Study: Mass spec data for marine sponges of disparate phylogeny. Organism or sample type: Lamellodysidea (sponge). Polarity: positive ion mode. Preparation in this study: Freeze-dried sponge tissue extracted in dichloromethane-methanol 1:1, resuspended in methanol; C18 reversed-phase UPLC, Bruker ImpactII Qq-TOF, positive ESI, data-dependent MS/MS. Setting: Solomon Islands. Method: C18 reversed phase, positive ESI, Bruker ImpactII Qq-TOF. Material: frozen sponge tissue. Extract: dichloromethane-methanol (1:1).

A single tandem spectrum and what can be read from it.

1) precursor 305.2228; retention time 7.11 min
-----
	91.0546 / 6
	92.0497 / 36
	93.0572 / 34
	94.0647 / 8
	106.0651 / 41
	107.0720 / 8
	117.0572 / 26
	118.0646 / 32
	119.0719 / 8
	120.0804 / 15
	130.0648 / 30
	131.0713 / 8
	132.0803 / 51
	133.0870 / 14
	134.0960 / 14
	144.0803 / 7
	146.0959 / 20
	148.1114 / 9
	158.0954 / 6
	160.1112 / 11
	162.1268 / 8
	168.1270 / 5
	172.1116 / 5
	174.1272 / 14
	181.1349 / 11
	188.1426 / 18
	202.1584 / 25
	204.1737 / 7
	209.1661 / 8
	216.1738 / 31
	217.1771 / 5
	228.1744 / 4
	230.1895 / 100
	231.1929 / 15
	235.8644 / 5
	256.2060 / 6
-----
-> By mass alone: 118.0646 C8H8N+, 106.0651 C7H8N+, 94.0647 C6H8N+, 92.0497 C6H6N+, 91.0546 C7H7+. Tentative formulas, best first: C18H29N2O2+ (89% of fragment height). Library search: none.
